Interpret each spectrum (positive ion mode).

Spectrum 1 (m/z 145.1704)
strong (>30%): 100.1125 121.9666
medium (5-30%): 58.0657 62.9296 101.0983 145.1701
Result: Ion formula probably C8H21N2+. Much of the strong signal is not assigned to this ion. The spectrum may be mixed. RT = 629 s Collision energy 30.

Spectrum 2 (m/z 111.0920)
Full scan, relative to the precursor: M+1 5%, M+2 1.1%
strong (>30%): 111.0920 [precursor]
medium (5-30%): 70.0654 [C4H8N+ (loss of C2H3N)]
Result: Ion formula C6H11N2+; adduct and structure open. This scan alone may not settle the call. RT = 626 s Collision energy 30.

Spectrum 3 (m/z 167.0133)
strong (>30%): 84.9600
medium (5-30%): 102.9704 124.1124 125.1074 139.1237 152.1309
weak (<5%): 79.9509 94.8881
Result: Reads as inorganic or metal-containing ion. This scan alone may not settle the call. RT = 622 s Collision energy 30.

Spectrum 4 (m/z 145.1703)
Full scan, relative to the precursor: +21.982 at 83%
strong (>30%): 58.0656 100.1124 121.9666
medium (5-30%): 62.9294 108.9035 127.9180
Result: Likely formula C8H20N2 ([M+H]+, ion C8H21N2+). Much of the strong signal is not assigned to this ion. RT = 625 s Collision energy 30.

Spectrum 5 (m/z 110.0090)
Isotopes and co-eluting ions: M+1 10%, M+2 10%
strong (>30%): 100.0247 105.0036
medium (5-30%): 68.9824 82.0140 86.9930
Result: Reads as magnesium adduct ion (MgC3H4NO2+). RT = 624 s Collision energy 30.

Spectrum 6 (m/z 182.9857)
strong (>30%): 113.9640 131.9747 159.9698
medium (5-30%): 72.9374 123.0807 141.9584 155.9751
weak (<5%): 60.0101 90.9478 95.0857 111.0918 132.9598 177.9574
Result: Reads as inorganic or metal-containing ion. RT = 629 s Collision energy 30.

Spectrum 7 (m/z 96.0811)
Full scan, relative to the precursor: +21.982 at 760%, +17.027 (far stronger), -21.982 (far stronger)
strong (>30%): 96.0810 [precursor]
medium (5-30%): 79.0545 [C6H7+ (loss of NH3)] 81.0576
weak (<5%): 52.9638 57.8977
Result: Likely formula C6H9N ([M+H]+, ion C6H10N+). RT = 624 s Collision energy 30.
Ranked candidates for C6H9N [M+H]+: 2,5-Dimethyl-1H-pyrrole, Cc1ccc(C)[nH]1, p=0.21; 2,4-dimethyl-1H-pyrrole, Cc1c[nH]c(C)c1, p=0.08; 2,3-dimethyl-1H-pyrrole, Cc1cc[nH]c1C, p=0.03; something else, p=0.68

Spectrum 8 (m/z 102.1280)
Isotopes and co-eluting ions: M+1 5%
strong (>30%): 102.1280 [precursor]
medium (5-30%): 58.0656 [C3H8N+ (loss of C3H8)] 60.0811 [C3H10N+ (loss of C3H6)] 74.0966 [C4H12N+ (loss of C2H4)]
weak (<5%): 72.0811 [C4H10N+ (loss of C2H6)]
Result: [M+H]+ of C6H15N; best candidate, uncertain: Triethylamine, CCN(CC)CC. Likely class: Organonitrogen compounds. RT = 623 s Collision energy 30.
Ranked candidates for C6H15N [M+H]+: Triethylamine, CCN(CC)CC, p=0.59; something else, p=0.41

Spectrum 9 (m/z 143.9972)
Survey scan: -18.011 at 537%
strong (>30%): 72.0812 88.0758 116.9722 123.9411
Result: Reads as inorganic or metal-containing ion. This scan alone may not settle the call. RT = 625 s Collision energy 30.

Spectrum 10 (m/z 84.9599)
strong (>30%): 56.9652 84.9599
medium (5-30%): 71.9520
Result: Reads as inorganic or metal-containing ion. This scan alone may not settle the call. RT = 624 s Collision energy 30.

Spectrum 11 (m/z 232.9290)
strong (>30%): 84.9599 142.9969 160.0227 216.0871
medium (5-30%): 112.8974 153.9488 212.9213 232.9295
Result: Reads as inorganic or metal-containing ion. This scan alone may not settle the call. The spectrum may be mixed. RT = 628 s Collision energy 30.

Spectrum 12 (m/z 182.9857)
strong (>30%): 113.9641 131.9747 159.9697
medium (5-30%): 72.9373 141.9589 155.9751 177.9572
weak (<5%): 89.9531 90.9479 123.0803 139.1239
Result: Reads as inorganic or metal-containing ion. RT = 625 s Collision energy 30.

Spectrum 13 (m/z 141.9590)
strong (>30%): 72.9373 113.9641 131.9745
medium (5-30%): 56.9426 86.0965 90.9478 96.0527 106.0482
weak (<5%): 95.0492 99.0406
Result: Reads as inorganic or metal-containing ion. RT = 628 s Collision energy 30.

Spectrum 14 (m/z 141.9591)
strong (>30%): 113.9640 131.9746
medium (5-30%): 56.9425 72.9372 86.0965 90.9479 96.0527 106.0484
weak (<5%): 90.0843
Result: Reads as inorganic or metal-containing ion. RT = 625 s Collision energy 30.

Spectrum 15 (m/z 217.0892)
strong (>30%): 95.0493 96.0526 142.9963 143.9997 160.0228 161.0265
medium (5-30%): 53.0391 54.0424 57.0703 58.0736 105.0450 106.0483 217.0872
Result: Reads as magnesium adduct ion (MgC4H16N3O4Na+). RT = 628 s Collision energy 30.

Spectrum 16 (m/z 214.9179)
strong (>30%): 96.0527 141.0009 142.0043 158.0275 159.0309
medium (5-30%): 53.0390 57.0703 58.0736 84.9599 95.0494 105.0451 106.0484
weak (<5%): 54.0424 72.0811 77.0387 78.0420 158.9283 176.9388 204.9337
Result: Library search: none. No formula scored well. The spectrum may be mixed. RT = 627 s Collision energy 30.

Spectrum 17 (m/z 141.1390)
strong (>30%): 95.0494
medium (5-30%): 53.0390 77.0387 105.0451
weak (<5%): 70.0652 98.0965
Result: Likely formula C8H16N2 ([M+H]+, ion C8H17N2+). Much of the strong signal is not assigned to this ion. The spectrum may be mixed. RT = 625 s Collision energy 30.

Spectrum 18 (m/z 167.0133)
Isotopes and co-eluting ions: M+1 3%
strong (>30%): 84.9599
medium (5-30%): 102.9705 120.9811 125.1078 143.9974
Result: Reads as inorganic or metal-containing ion. RT = 626 s Collision energy 30.

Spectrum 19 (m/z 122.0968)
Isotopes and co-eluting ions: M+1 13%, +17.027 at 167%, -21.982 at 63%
strong (>30%): 122.0967 [precursor]
weak (<5%): 79.0543 [C6H7+ (loss of C2H5N)] 94.0652 [C6H8N+ (loss of C2H4)]
Result: Likely formula C8H11N ([M+H]+, ion C8H12N+). This scan alone may not settle the call. RT = 626 s Collision energy 30.
Ranked candidates for C8H11N [M+H]+: 5-Ethyl-2-methylpyridine, CCc1ccc(C)nc1, p=0.33; 4-ethylaniline, CCc1ccc(N)cc1, p=0.08; 2,4,6-Trimethylpyridine, Cc1cc(C)nc(C)c1, p=0.07; something else, p=0.52

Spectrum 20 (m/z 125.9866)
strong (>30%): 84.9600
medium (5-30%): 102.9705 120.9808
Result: Reads as calcium adduct ion (CaC3H4NO2+). RT = 623 s Collision energy 30.

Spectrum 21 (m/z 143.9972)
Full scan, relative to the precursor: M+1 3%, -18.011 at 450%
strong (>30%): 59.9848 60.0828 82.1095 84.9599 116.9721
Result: Reads as inorganic or metal-containing ion. RT = 629 s Collision energy 30.

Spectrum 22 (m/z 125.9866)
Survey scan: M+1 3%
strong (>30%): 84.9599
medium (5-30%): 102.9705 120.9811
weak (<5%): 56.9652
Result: Reads as calcium adduct ion (CaC3H4NO2+). RT = 626 s Collision energy 30.

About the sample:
MS platform: Thermo Q Exactive Plus Orbitrap
Method: HILIC, positive mode
Run type: pooled QC
This injection: material: Jejunum
Dataset: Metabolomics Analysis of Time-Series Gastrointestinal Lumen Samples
